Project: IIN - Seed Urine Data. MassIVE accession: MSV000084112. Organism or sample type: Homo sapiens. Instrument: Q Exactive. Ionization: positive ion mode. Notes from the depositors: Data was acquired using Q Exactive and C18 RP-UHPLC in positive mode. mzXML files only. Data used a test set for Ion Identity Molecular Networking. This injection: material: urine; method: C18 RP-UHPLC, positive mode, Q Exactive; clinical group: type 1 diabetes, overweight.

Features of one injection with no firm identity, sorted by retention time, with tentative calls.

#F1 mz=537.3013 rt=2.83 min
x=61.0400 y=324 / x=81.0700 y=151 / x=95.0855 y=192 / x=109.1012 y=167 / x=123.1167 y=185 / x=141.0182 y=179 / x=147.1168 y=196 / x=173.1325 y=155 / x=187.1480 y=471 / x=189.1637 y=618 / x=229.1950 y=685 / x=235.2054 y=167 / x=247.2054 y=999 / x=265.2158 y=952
Low-mass fragments fit 173.1325 C13H17+, 147.1168 C11H15+, 123.1167 C9H15+, 109.1012 C8H13+, 95.0855 C7H11+, 81.0700 C6H9+. Candidate ion formulas, none certain: C24H45N2O11+, score 0.45.

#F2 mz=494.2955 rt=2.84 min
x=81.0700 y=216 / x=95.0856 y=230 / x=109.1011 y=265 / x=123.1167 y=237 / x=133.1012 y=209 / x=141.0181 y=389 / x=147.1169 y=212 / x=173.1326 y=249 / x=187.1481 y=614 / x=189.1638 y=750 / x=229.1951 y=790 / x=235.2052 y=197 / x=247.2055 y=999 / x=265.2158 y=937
Candidate ion formulas, none certain: C23H44NO10+, score 0.83. The first would be C23H40O10 as [M+NH4]+. If C23H44NO10+: fragments: 265.2158 C17H29O2+, 247.2055 C17H27O+, 235.2052 C16H27O+, 229.1951 C17H25+, 189.1638 C14H21+, 187.1481 C14H19+, 173.1326 C13H17+, 147.1169 C11H15+, 141.0181 C6H5O4+, 133.1012 C10H13+, 123.1167 C9H15+, 109.1011 C8H13+, 95.0856 C7H11+, 81.0700 C6H9+.

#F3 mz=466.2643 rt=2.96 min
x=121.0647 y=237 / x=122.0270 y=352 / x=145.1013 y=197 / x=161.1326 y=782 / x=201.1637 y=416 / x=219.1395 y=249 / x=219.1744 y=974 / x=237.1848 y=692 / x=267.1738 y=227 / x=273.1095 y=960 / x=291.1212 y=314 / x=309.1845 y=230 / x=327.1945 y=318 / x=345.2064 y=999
Best ion formula, uncertain: C21H40NO10+.
Peak formulas, by exact mass: 121.0647 = C8H9O+; 145.1013 = C11H13+; 161.1326 = C12H17+; 201.1637 = C15H21+; 219.1744 = C15H23O+; 237.1848 = C15H25O2+

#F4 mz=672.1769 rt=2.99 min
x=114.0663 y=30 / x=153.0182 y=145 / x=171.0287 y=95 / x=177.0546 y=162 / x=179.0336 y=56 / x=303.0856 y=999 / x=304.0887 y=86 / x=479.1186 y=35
[M+NH4]+ of C28H30O18; a weak lead is COc1cc(C2CC(=O)c3c(O)cc(OC4OC(C(=O)O)C(O)C(O)C4O)cc3O2)ccc1OC1OC(C(=O)O)C(O)C(O)C1O or something close to it. Likely class: Flavonoids.
Peak formulas, by exact mass: 153.0182 = C7H5O4+; 171.0287 = C7H7O5+; 177.0546 = C10H9O3+; 179.0336 = C9H7O4+; 303.0856 = C16H15O6+
Ranked candidates for C28H30O18 [M+NH4]+: Hesperetin 3',7-O-diglucuronide, COc1ccc(C2CC(=O)c3c(O)cc(OC4OC(C(=O)O)C(O)C(O)C4O)cc3O2)cc1OC1OC(C(=O)O)C(O)C(O)C1O, p=0.29; COc1cc(C2CC(=O)c3c(O)cc(OC4OC(C(=O)O)C(O)C(O)C4O)cc3O2)ccc1OC1OC(C(=O)O)C(O)C(O)C1O, p=0.17; Hesperetin 5,7-O-diglucuronide, COc1ccc(C2CC(=O)c3c(cc(OC4OC(C(=O)O)C(O)C(O)C4O)cc3OC3OC(C(=O)O)C(O)C(O)C3O)O2)cc1O, p=0.04; something else, p=0.50

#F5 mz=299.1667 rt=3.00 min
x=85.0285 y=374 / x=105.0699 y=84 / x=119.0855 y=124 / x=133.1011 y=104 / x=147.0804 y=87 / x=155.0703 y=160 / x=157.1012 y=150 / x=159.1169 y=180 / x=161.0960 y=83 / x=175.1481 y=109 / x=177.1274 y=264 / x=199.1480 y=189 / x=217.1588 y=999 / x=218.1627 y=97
Likely formula C16H26O3S ([M+H]+, ion C16H27O3S+).
Peak formulas, by exact mass: 85.0285 = C4H5O2+; 105.0699 = C8H9+ (loss of C8H18O3S); 119.0855 = C9H11+ (loss of C7H16O3S); 133.1011 = C10H13+ (loss of C6H14O3S); 147.0804 = C10H11O+ (loss of C6H16O2S); 155.0703 = C8H11O3+ (loss of C8H16S); 157.1012 = C12H13+ (loss of C4H14O3S); 159.1169 = C12H15+ (loss of C4H12O3S); 161.0960 = C11H13O+ (loss of C5H14O2S); 175.1481 = C13H19+ (loss of C3H8O3S); 177.1274 = C12H17O+ (loss of C4H10O2S); 199.1480 = C15H19+ (loss of CH8O3S); 217.1588 = C15H21O+ (loss of CH6O2S)

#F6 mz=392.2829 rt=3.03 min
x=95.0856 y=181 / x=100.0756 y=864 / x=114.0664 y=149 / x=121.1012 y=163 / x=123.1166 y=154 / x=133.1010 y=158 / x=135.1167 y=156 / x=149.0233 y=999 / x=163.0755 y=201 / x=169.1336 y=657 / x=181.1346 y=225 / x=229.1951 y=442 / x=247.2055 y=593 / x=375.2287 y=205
Low-mass fragments fit 169.1336 C9H17N2O+, 135.1167 C10H15+, 133.1010 C10H13+, 123.1166 C9H15+, 121.1012 C9H13+, 100.0756 C5H10NO+, 95.0856 C7H11+.

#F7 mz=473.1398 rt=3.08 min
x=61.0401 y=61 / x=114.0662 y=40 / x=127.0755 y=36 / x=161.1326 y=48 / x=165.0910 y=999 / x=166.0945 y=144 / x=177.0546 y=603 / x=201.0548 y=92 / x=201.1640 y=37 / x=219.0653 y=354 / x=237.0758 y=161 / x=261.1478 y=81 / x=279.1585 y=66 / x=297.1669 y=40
Candidate ion formulas, none certain: C19H25N2O12+, score 0.80. The first would be C19H24N2O12 as [M+H]+. If C19H25N2O12+: main product ions: 279.1585 C16H23O4+, 261.1478 C16H21O3+, 237.0758 C12H13O5+, 219.0653 C12H11O4+, 201.0548 C12H9O3+, 177.0546 C10H9O3+, 165.0910 C10H13O2+, 161.1326 C12H17+.

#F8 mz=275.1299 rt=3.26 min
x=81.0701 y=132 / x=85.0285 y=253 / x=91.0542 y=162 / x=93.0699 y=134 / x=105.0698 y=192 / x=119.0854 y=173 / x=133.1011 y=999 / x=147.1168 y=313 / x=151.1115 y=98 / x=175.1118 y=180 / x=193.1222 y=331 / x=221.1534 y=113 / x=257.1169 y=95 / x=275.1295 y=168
Candidate ion formulas, none certain: C13H23O4S+, score 0.69. The first would be C13H22O4S as [M+H]+. If C13H23O4S+: main product ions: 193.1222 C12H17O2+, 175.1118 C12H15O+, 151.1115 C10H15O+, 147.1168 C11H15+, 133.1011 C10H13+, 119.0854 C9H11+, 105.0698 C8H9+, 93.0699 C7H9+, 91.0542 C7H7+, 85.0285 C4H5O2+, 81.0701 C6H9+.

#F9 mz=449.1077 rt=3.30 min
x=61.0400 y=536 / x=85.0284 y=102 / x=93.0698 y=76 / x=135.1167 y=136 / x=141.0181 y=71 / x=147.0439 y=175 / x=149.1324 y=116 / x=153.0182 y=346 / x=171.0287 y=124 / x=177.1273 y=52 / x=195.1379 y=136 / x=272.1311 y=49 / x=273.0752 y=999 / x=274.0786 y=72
Neutral losses: C6H8O6 to 273.0752. Low-mass fragments fit 149.1324 C11H17+, 135.1167 C10H15+, 93.0698 C7H9+, 85.0284 C4H5O2+.

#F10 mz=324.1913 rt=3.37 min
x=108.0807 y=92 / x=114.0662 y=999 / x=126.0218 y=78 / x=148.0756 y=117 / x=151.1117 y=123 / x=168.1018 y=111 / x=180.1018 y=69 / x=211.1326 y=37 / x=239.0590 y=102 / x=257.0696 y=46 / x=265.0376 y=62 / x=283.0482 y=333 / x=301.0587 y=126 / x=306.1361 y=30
Low-mass fragments fit 151.1117 C10H15O+, 114.0662 C4H8N3O+, 108.0807 C7H10N+.

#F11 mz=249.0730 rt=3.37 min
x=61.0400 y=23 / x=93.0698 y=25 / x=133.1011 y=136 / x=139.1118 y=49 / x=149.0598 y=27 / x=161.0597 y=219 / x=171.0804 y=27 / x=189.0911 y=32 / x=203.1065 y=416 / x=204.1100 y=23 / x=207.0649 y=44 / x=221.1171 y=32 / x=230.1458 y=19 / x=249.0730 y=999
Best ion formula, uncertain: C11H14NaO5+. Another ion of the same compound would help confirm this.

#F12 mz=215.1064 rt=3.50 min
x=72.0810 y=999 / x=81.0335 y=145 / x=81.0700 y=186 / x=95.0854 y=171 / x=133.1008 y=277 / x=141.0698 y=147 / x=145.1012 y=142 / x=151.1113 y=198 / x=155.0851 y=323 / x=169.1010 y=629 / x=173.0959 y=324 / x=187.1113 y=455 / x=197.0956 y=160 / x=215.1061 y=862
Composition C14H15O2+; not identified further.
Peak formulas, by exact mass: 81.0335 = C5H5O+ (loss of C9H10O); 81.0700 = C6H9+ (loss of C8H6O2); 95.0854 = C7H11+ (loss of C7H4O2); 133.1008 = C10H13+ (loss of C4H2O2); 141.0698 = C11H9+ (loss of C3H6O2); 145.1012 = C11H13+ (loss of C3H2O2); 155.0851 = C12H11+ (loss of C2H4O2); 169.1010 = C13H13+ (loss of CH2O2); 173.0959 = C12H13O+ (loss of C2H2O); 187.1113 = C13H15O+ (loss of CO); 197.0956 = C14H13O+ (loss of H2O); 215.1061 = precursor

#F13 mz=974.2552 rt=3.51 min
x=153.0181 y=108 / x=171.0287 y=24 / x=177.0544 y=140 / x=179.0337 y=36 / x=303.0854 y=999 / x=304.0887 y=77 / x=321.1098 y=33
[2M+NH4]+ of C22H22O12; a weak lead is Hesperetin 7-O-glucuronide, COc1ccc(C2CC(=O)c3c(O)cc(OC4OC(C(=O)O)C(O)C(O)C4O)cc3O2)cc1O or something close to it. Likely class: Flavonoids. Another ion of the same compound would help confirm this.
Peak formulas, by exact mass: 153.0181 = C7H5O4+; 177.0544 = C10H9O3+; 303.0854 = C16H15O6+

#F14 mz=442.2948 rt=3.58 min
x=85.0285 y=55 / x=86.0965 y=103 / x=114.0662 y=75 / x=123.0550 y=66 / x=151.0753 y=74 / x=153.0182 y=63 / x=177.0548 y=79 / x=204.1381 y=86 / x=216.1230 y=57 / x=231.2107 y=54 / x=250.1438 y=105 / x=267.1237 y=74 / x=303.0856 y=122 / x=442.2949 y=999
Low-mass fragments fit 114.0662 C4H8N3O+, 86.0965 C5H12N+, 85.0285 C4H5O2+.

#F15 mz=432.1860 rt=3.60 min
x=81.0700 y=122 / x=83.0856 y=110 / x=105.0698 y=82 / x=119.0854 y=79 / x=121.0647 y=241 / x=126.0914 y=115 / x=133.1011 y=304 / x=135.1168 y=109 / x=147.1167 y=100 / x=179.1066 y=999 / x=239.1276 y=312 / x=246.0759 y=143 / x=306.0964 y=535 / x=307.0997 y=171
Low-mass fragments fit 147.1167 C11H15+, 135.1168 C10H15+, 133.1011 C10H13+, 126.0914 C7H12NO+, 121.0647 C8H9O+, 119.0854 C9H11+, 105.0698 C8H9+, 83.0856 C6H11+, 81.0700 C6H9+.

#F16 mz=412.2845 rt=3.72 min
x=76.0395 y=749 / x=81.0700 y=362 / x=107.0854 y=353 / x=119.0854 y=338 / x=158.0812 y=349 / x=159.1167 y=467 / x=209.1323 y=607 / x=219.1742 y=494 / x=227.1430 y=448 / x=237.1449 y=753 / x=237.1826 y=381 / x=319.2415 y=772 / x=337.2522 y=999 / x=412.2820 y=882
Neutral losses: C2H5NO2 to 337.2522. Low-mass fragments fit 159.1167 C12H15+, 158.0812 C7H12NO3+, 119.0854 C9H11+, 107.0854 C8H11+, 81.0700 C6H9+, 76.0395 C2H6NO2+.

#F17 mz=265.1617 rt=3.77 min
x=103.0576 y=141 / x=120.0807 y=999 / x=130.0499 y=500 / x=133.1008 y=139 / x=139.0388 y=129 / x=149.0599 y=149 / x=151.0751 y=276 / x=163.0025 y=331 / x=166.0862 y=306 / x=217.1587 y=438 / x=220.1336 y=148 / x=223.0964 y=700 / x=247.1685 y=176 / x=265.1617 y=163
Neutral losses: CH4S to 217.1587. Low-mass fragments fit 133.1008 C10H13+.

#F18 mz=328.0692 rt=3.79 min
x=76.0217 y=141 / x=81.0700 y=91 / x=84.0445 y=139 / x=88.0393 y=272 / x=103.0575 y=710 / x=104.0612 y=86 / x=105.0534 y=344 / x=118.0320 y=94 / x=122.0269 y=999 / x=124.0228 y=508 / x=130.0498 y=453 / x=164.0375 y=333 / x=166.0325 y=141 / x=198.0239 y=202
Low-mass fragments fit 130.0498 C5H8NO3+, 88.0393 C3H6NO2+, 84.0445 C4H6NO+, 81.0700 C6H9+.

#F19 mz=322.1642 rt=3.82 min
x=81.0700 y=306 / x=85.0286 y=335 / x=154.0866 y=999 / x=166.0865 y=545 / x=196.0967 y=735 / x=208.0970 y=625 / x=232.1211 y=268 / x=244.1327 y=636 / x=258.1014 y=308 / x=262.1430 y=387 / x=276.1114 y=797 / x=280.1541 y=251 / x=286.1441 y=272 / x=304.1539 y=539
Likely formula C17H23NO5 ([M+H]+, ion C17H24NO5+).
Peak formulas, by exact mass: 81.0700 = C6H9+; 85.0286 = C4H5O2+; 154.0866 = C8H12NO2+ (loss of C9H12O3); 166.0865 = C9H12NO2+ (loss of C8H12O3); 196.0967 = C10H14NO3+ (loss of C7H10O2); 208.0970 = C11H14NO3+ (loss of C6H10O2); 244.1327 = C15H18NO2+ (loss of C2H6O3); 262.1430 = C15H20NO3+ (loss of C2H4O2); 280.1541 = C15H22NO4+ (loss of C2H2O); 286.1441 = C17H20NO3+ (loss of 2 H2O); 304.1539 = C17H22NO4+ (loss of H2O)

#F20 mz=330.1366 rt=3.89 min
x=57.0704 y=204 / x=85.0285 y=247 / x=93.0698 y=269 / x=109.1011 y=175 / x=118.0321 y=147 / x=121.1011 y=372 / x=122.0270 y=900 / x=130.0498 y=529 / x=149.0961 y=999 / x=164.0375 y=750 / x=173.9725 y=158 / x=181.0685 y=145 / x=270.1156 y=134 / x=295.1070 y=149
Likely formula C15H23NO5S ([M+H]+, ion C15H24NO5S+).
Peak formulas, by exact mass: 57.0704 = C4H9+; 85.0285 = C4H5O2+; 93.0698 = C7H9+; 109.1011 = C8H13+; 118.0321 = C4H8NOS+; 121.1011 = C9H13+; 122.0270 = C3H8NO2S+; 130.0498 = C5H8NO3+; 149.0961 = C10H13O+ (loss of C5H11NO4S); 164.0375 = C5H10NO3S+ (loss of C10H14O2); 181.0685 = C10H13OS+ (loss of C5H11NO4); 270.1156 = C13H20NO3S+ (loss of C2H4O2)

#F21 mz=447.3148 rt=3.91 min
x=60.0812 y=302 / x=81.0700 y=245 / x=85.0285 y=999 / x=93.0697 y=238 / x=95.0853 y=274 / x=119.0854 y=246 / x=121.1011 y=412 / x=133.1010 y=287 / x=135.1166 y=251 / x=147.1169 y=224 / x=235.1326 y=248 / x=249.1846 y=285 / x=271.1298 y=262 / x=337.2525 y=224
Low-mass fragments fit 147.1169 C11H15+, 135.1166 C10H15+, 133.1010 C10H13+, 121.1011 C9H13+, 119.0854 C9H11+, 95.0853 C7H11+, 93.0697 C7H9+, 85.0285 C4H5O2+, 81.0700 C6H9+, 60.0812 C3H10N+.

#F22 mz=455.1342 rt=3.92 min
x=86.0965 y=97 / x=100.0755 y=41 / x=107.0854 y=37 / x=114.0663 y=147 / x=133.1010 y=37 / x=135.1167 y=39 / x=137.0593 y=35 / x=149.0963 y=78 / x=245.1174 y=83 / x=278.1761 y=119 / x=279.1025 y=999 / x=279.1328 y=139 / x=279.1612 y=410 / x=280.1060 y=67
Neutral losses: C6H8O6 to 279.1025. Low-mass fragments fit 149.0963 C10H13O+, 114.0663 C4H8N3O+, 86.0965 C5H12N+.

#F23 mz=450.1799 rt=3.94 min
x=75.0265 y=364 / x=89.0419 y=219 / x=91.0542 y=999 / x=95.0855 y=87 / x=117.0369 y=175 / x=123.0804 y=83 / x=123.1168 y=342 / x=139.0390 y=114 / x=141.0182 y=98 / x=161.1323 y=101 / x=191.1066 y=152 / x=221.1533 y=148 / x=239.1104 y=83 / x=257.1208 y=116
Low-mass fragments fit 161.1323 C12H17+, 139.0390 C7H7O3+, 123.1168 C9H15+, 123.0804 C8H11O+, 95.0855 C7H11+, 91.0542 C7H7+. Candidate ion formulas, none certain: C19H32NO9S+, score 0.26.

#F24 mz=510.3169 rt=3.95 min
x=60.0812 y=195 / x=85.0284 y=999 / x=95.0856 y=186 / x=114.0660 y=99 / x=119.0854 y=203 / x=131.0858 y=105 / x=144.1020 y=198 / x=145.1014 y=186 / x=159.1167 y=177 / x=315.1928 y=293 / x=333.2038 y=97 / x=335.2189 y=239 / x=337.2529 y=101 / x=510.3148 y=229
Low-mass fragments fit 159.1167 C12H15+, 145.1014 C11H13+, 144.1020 C7H14NO2+, 131.0858 C10H11+, 119.0854 C9H11+, 114.0660 C4H8N3O+, 95.0856 C7H11+, 85.0284 C4H5O2+, 60.0812 C3H10N+. Candidate ion formulas, none certain: C26H44N3O7+, score 0.36.

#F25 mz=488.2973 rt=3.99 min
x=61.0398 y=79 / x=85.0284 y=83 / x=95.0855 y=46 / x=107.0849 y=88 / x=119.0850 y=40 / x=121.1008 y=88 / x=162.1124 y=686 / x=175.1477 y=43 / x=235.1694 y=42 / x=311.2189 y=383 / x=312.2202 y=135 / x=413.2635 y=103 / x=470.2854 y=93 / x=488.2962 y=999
Likely glycocholic acid, CC(CCC(=O)NCC(=O)O)C1CCC2C3C(O)CC4CC(O)CCC4(C)C3CC(O)C12C or a close isomer (C26H43NO6, [M+Na]+). Another ion of the same compound would help confirm this.
Peak formulas, by exact mass: 85.0284 = C4H5O2+; 95.0855 = C7H11+; 107.0849 = C8H11+; 119.0850 = C9H11+; 121.1008 = C9H13+; 162.1124 = C7H16NO3+; 175.1477 = C13H19+; 235.1694 = C15H23O2+; 311.2189 = C16H32NaO4+ (loss of C10H11NO2); 470.2854 = C26H41NNaO5+ (loss of H2O); 488.2962 = precursor

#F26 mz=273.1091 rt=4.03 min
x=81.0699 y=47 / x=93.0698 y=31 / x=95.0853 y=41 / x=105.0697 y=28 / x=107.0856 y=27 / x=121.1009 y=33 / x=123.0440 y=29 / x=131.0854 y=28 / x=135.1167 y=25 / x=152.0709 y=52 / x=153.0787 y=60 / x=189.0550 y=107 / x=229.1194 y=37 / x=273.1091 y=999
Neutral losses: CO2 to 229.1194. Low-mass fragments fit 152.0709 C8H10NO2+, 135.1167 C10H15+, 131.0854 C10H11+, 123.0440 C7H7O2+, 121.1009 C9H13+, 107.0856 C8H11+, 105.0697 C8H9+, 95.0853 C7H11+, 93.0698 C7H9+, 81.0699 C6H9+.

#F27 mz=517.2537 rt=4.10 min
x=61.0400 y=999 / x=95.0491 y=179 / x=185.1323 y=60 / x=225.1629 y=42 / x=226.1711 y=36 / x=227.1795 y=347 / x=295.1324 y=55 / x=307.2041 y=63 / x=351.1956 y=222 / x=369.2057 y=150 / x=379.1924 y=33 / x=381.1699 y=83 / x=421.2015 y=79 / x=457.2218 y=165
Candidate ion formulas, none certain: C27H37N2O8+, score 0.50. If C27H37N2O8+: peaks explained: 457.2218 C26H33O7+, 421.2015 C26H29O5+, 381.1699 C23H25O5+, 369.2057 C23H29O4+, 351.1956 C23H27O3+, 307.2041 C22H27O+, 295.1324 C19H19O3+, 227.1795 C17H23+, 225.1629 C17H21+, 185.1323 C14H17+, 95.0491 C6H7O+.

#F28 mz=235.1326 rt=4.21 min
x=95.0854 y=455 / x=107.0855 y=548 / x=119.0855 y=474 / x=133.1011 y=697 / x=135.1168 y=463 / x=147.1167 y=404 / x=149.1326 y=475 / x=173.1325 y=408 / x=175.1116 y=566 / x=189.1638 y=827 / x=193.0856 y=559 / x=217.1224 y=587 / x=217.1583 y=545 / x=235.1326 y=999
Composition C14H19O3+; not identified further.
Peak formulas, by exact mass: 95.0854 = C7H11+ (loss of C7H8O3); 107.0855 = C8H11+ (loss of C6H8O3); 119.0855 = C9H11+ (loss of C5H8O3); 133.1011 = C10H13+ (loss of C4H6O3); 135.1168 = C10H15+ (loss of C4H4O3); 147.1167 = C11H15+ (loss of C3H4O3); 149.1326 = C11H17+ (loss of C3H2O3); 173.1325 = C13H17+ (loss of CH2O3); 175.1116 = C12H15O+ (loss of C2H4O2); 193.0856 = C11H13O3+ (loss of C3H6); 217.1224 = C14H17O2+ (loss of H2O); 235.1326 = precursor

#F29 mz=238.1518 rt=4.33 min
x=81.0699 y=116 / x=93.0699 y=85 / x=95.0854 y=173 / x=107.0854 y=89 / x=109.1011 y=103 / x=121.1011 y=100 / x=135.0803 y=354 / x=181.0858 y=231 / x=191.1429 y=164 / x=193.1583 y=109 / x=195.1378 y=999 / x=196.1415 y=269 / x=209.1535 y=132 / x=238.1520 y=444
Composition C14H21O3+; not identified further. What was isolated is the M+1 isotope of that ion.
